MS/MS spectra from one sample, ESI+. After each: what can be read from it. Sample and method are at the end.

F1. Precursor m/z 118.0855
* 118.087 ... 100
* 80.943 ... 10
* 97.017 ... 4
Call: Ion formula C5H12NO2+; adduct and structure open. A better scan would help confirm this. Eluted at 72 s.

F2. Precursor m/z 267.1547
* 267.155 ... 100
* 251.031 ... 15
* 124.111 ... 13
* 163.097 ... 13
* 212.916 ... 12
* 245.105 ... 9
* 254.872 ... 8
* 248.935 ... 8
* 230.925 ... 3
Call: Ion formula probably C13H24NaO4+. A better scan would help confirm this. Eluted at 181 s.

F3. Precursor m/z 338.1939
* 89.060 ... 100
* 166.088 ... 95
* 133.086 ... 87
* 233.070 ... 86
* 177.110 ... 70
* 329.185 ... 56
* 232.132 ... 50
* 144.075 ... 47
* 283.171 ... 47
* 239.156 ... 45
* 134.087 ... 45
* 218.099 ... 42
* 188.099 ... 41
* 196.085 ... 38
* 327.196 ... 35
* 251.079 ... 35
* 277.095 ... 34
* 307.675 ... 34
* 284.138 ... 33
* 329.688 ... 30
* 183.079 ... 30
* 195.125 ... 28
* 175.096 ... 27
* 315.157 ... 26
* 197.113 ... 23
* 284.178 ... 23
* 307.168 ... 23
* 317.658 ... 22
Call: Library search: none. Formula: undetermined. Low-mass fragments fit 144.075 C5H10N3O2+, 89.060 C4H9O2+. Possible markers: 89.060 (polyethylene glycol unit). Eluted at 181 s.

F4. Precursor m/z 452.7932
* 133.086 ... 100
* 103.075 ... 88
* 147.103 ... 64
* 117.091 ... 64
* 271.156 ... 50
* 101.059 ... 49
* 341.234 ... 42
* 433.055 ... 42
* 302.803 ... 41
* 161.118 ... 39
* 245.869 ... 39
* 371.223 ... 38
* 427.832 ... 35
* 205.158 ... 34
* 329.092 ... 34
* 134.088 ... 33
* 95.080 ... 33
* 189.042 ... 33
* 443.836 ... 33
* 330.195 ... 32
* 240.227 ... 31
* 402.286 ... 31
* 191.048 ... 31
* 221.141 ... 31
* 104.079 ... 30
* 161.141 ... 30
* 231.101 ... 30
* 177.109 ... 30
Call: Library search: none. Formula: undetermined. Low-mass fragments fit 161.141 C6H17N4O+. Eluted at 278 s.

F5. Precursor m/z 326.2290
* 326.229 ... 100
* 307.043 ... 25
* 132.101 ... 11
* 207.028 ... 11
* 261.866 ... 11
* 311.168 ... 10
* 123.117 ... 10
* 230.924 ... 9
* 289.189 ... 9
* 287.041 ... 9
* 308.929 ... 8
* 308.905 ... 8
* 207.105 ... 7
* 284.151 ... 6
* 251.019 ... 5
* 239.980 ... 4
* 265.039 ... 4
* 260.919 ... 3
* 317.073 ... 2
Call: Ion formula C16H33NNaO4+; adduct and structure open. This ion alone may not settle the call. Eluted at 280 s.

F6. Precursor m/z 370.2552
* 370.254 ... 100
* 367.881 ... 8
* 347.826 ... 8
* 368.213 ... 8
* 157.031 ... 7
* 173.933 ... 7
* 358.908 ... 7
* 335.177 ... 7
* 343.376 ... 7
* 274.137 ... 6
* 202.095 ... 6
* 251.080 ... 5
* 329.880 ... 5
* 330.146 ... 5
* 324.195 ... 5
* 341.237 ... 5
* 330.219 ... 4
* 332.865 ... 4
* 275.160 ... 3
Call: Ion formula C18H37NNaO5+; adduct and structure open. This ion alone may not settle the call. Eluted at 283 s.

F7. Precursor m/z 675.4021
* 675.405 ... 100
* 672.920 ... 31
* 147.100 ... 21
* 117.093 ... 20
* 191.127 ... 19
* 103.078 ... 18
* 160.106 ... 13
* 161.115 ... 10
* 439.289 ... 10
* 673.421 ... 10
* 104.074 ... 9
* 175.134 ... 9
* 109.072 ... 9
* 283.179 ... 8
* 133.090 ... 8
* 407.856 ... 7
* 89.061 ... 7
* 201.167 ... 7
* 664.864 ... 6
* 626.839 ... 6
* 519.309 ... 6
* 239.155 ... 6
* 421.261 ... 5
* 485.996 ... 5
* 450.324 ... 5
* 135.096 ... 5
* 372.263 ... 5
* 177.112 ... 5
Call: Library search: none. Formula: undetermined. Low-mass fragments fit 160.106 C6H14N3O2+, 89.061 C4H9O2+. Possible markers: 89.061 (polyethylene glycol unit). Eluted at 284 s.

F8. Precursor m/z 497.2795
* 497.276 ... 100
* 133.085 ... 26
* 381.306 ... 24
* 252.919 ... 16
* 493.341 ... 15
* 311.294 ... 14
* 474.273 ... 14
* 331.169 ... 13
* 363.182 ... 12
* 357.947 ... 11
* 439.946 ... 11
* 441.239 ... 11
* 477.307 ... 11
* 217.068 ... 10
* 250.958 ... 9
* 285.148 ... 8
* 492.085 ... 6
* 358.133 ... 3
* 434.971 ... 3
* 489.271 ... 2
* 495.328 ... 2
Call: Ion formula C28H43NaO4P+; adduct and structure open. This ion alone may not settle the call. Eluted at 452 s.

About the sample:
Organism: Homo sapiens
MS platform: maXis
This injection: clinical group: healthy; method: C18 reverse phase, ESI positive, maXis; extract: ethanol-water 1:1; material: facial skin swab
Title: Shiseido skin samples
